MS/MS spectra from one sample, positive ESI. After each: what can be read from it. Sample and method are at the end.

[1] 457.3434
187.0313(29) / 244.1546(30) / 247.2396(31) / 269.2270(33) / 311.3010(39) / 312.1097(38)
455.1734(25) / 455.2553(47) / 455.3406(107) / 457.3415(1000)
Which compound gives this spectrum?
Best ion formula, uncertain: C28H45N2O3+. A better scan would help confirm this. It comes off at 9.4 min.

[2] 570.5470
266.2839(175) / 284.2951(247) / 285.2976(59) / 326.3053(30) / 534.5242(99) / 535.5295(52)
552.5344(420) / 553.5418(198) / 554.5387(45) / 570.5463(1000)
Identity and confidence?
Tentatively the lipid Cer 35:0;O3 (C35H71NO4, [M+H]+). (p = 0.51). It comes off at 9.6 min.
Fragment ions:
  570.5463 precursor
  552.5344 C35H70NO3+ (H2O lost)
  534.5242 C35H68NO2+ (2 H2O lost)
  326.3053 C20H40NO2+
  284.2951 C18H38NO+
  266.2839 C18H36N+

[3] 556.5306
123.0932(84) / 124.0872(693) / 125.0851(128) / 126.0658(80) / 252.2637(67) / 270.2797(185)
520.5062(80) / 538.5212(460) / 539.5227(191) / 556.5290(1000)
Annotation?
Composition C34H70NO4+; not identified further. A better scan would help confirm this. It comes off at 9.3 min.

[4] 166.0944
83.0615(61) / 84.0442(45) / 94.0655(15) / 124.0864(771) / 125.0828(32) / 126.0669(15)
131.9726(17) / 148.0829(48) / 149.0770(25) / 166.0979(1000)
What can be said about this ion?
Low-mass fragments fit 124.0864 C6H10N3+, 84.0442 C4H6NO+. Formula: undetermined. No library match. It comes off at 9.4 min.

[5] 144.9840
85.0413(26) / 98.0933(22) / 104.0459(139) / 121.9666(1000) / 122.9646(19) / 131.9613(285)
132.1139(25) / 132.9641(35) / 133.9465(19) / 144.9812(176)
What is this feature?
Reads as inorganic or metal-containing ion. A better scan would help confirm this. (p = 0.75). It comes off at 9.7 min.

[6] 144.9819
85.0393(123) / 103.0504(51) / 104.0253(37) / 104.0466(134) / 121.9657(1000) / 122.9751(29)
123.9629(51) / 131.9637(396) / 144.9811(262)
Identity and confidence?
Reads as inorganic or metal-containing ion. (p = 0.80). It comes off at 9.7 min.

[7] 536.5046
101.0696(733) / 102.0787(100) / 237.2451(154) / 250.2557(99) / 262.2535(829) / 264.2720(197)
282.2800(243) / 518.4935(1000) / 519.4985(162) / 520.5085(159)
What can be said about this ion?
C34H66NO3+; most likely C34H65NO3 as [M+H]+. No structure assigned. Likely class: Sphingolipids. (p = 0.98). It comes off at 9.4 min.
Fragment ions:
  518.4935 C34H64NO2+ (H2O lost)
  282.2800 C18H36NO+
  262.2535 C18H32N+

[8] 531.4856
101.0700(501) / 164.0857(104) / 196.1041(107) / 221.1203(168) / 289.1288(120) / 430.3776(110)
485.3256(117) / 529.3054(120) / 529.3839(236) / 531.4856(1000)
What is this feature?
Best ion formula, uncertain: C32H64N2NaO2+. This ion alone may not settle the call. It comes off at 9.7 min.

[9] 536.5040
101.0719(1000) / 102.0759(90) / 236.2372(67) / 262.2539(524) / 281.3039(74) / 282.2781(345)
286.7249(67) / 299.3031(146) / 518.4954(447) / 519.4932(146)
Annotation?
Composition C34H66NO3+; not identified further. Likely class: Sphingolipids. (p = 0.98). It comes off at 9.4 min.
Fragment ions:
  518.4954 C34H64NO2+ (H2O lost)
  282.2781 C18H36NO+
  262.2539 C18H32N+
  236.2372 C16H30N+

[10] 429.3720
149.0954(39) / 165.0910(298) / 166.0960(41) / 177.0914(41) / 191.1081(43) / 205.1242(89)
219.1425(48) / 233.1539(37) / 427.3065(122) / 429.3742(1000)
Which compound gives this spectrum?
Composition C29H49O2+; not identified further. A better scan would help confirm this. (p = 0.98). It comes off at 9.7 min.
Fragment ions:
  429.3742 precursor
  233.1539 C15H21O2+ (C14H28 lost)
  177.0914 C11H13O2+
  165.0910 C10H13O2+
  149.0954 C10H13O+

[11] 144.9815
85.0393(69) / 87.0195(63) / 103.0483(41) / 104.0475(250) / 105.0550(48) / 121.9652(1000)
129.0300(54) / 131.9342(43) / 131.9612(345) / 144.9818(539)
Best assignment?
Composition C2H7ClO3P+; not identified further. A better scan would help confirm this. Some main peaks are unassigned, so the spectrum may be mixed. It comes off at 9.6 min.

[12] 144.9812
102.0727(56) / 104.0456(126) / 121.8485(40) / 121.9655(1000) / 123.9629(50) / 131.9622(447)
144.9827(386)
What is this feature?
Reads as inorganic or metal-containing ion. (p = 0.80). It comes off at 9.7 min.

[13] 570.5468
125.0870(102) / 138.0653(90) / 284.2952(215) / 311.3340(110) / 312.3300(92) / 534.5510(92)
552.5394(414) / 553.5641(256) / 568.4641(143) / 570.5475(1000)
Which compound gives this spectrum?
Composition C35H72NO4+; not identified further. A better scan would help confirm this. It comes off at 9.6 min.

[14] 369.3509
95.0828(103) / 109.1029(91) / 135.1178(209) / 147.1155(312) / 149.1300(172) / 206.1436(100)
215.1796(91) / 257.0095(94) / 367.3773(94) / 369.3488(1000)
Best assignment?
Formula: undetermined. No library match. It comes off at 9.7 min.

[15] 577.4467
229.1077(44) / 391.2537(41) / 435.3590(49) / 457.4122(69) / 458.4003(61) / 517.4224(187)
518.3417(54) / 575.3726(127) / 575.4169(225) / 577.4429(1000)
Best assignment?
Best ion formula, uncertain: C35H61O6+. It comes off at 9.4 min.

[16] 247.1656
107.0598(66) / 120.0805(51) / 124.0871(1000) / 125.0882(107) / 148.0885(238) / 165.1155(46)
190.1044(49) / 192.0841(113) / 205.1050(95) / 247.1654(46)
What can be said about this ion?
Best ion formula, uncertain: C12H19N6+. A better scan would help confirm this. (p = 0.76). It comes off at 9.5 min.
Fragment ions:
  247.1654 precursor
  124.0871 C6H10N3+ (C6H9N3 lost)
  120.0805 C8H10N+ (C4H9N5 lost)
  107.0598 C6H7N2+ (C6H12N4 lost)

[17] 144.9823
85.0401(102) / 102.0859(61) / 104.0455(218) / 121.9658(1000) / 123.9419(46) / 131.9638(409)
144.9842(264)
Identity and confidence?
Composition C2H7ClO3P+; not identified further. A better scan would help confirm this. Some main peaks are unassigned, so the spectrum may be mixed. It comes off at 9.6 min.

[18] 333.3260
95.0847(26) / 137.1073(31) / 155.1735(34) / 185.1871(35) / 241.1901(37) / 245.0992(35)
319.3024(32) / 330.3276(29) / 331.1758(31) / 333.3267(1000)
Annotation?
Composition C22H41N2+; not identified further. A better scan would help confirm this. It comes off at 9.3 min.

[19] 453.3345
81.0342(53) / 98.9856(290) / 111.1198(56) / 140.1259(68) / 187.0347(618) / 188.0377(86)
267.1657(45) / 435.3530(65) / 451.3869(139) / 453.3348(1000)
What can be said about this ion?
Best ion formula, uncertain: C30H45O3+. A better scan would help confirm this. Some main peaks are unassigned, so the spectrum may be mixed. It comes off at 9.3 min.

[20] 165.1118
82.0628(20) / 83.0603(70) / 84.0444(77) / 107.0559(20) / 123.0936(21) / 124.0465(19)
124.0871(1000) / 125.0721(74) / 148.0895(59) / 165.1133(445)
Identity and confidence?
Low-mass fragments fit 124.0871 C6H10N3+, 83.0603 C4H7N2+. Formula: undetermined. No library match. It comes off at 9.4 min.

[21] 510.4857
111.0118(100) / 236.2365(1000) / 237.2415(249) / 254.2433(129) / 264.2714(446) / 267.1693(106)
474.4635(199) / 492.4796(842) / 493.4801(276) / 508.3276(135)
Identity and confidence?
Tentatively the lipid Cer 32:1;O2 (C32H63NO3, [M+H]+). A better scan would help confirm this. (p = 0.66). It comes off at 9.4 min.
Fragment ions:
  492.4796 C32H62NO2+ (H2O lost)
  236.2365 C16H30N+

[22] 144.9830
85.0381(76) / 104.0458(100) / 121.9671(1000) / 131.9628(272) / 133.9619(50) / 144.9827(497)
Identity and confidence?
Composition C5H2N2NaS+; not identified further. A better scan would help confirm this. Some main peaks are unassigned, so the spectrum may be mixed. It comes off at 9.6 min.

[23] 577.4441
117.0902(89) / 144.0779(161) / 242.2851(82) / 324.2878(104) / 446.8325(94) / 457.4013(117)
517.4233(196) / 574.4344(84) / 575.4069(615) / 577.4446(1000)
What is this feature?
Best ion formula, uncertain: C35H61O6+. A better scan would help confirm this. It comes off at 9.4 min.

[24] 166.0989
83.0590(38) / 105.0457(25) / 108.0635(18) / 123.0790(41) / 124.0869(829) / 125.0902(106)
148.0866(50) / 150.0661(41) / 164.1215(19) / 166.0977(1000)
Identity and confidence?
C8H12N3O+; most likely C8H11N3O as [M+H]+. No structure assigned. (p = 0.81). It comes off at 9.3 min.
Fragment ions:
  166.0977 precursor
  150.0661 C7H8N3O+ (CH4 lost)
  148.0866 C8H10N3+ (H2O lost)
  124.0869 C6H10N3+ (C2H2O lost)
Chance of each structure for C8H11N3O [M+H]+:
  N-(2,4-diaminophenyl)acetamide, CC(=O)Nc1ccc(N)cc1N (0.06)
  CC(=O)Nc1ccc(C)c(N)n1 (in silico) (0.05)
  CC(=O)Nc1nc(N)ccc1C (in silico) (0.04)
  CC(=O)Nc1cc(C)cc(N)n1 (in silico) (0.04)
  none of these (0.81)

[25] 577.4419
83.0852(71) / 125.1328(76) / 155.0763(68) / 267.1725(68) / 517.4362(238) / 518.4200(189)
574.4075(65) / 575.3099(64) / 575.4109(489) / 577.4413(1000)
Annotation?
Best ion formula, uncertain: C33H62NaO6+. This ion alone may not settle the call. It comes off at 9.4 min.

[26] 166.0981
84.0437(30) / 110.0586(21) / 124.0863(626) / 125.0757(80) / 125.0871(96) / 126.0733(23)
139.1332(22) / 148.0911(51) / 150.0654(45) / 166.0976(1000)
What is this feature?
Best ion formula, uncertain: C8H12N3O+. A better scan would help confirm this. (p = 0.74). It comes off at 9.5 min.
Fragment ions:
  166.0976 precursor
  150.0654 C7H8N3O+ (CH4 lost)
  124.0863 C6H10N3+ (C2H2O lost)
  84.0437 C4H6NO+ (C4H6N2 lost)
Chance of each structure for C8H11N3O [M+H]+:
  N-(2,5-dimethylpyrimidin-4-yl)acetamide, CC(=O)Nc1nc(C)ncc1C (in silico) (0.05)
  N-(2,6-dimethylpyrimidin-4-yl)acetamide, CC(=O)Nc1cc(C)nc(C)n1 (in silico) (0.04)
  N-(4,6-dimethylpyrimidin-2-yl)acetamide, CC(=O)Nc1nc(C)cc(C)n1 (0.04)
  none of these (0.87)

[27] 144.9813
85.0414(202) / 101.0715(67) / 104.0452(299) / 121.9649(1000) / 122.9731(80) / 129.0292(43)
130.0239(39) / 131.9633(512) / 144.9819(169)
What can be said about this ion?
Composition C2H7ClO3P+; not identified further. A better scan would help confirm this. Some main peaks are unassigned, so the spectrum may be mixed. It comes off at 9.6 min.

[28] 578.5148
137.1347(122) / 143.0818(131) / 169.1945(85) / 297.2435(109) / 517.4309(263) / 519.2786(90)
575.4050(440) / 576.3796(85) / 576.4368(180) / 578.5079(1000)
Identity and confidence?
Low-mass fragments fit 169.1945 C12H25+, 143.0818 C6H11N2O2+. Formula: undetermined. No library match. It comes off at 9.3 min.

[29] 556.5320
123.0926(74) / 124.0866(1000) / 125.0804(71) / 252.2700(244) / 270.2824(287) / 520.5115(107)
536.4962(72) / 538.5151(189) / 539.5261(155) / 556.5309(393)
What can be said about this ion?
Composition C34H70NO4+; not identified further. A better scan would help confirm this. Some main peaks are unassigned, so the spectrum may be mixed. It comes off at 9.3 min.

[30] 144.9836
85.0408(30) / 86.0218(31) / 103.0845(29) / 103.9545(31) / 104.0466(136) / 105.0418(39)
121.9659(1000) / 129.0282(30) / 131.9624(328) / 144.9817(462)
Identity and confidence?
Best ion formula, uncertain: C5H2N2NaS+. A better scan would help confirm this. Some main peaks are unassigned, so the spectrum may be mixed. It comes off at 9.7 min.

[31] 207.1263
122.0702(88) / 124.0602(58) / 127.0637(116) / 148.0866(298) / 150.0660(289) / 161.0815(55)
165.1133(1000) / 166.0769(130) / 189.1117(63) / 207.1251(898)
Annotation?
C10H15N4O+; most likely C10H14N4O as [M+H]+. No structure assigned. (p = 0.80). It comes off at 9.4 min.
Fragment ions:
  207.1251 precursor
  165.1133 C8H13N4+ (C2H2O lost)
  161.0815 C8H9N4+ (C2H6O lost)
  150.0660 C7H8N3O+ (C3H7N lost)
  148.0866 C8H10N3+ (C2H5NO lost)

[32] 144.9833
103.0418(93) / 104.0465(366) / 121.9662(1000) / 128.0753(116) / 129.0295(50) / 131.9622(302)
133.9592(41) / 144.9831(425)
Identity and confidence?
Best ion formula, uncertain: C5H2N2NaS+. A better scan would help confirm this. Some main peaks are unassigned, so the spectrum may be mixed. It comes off at 9.5 min.

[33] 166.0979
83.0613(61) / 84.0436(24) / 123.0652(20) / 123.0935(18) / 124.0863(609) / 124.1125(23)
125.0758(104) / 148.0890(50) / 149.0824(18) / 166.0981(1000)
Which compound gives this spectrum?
C8H12N3O+; most likely C8H11N3O as [M+H]+. No structure assigned. A better scan would help confirm this. (p = 0.88). It comes off at 9.5 min.
Fragment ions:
  166.0981 precursor
  124.0863 C6H10N3+ (C2H2O lost)
  84.0436 C4H6NO+ (C4H6N2 lost)
  83.0613 C4H7N2+ (C4H5NO lost)

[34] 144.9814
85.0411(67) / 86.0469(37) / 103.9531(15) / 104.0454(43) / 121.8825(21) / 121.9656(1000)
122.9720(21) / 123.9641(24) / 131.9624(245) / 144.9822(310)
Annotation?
Reads as inorganic or metal-containing ion. (p = 0.80). It comes off at 9.7 min.

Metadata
Sample origin: Homo sapiens
Instrument: maXis
Preparation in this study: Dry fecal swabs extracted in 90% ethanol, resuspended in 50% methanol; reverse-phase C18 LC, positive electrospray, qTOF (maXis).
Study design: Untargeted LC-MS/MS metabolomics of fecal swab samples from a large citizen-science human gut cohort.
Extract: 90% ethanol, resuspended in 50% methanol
Clinical group: unhealthy (not otherwise specified)
Material: feces
Data set: AmericanGut3K dataset
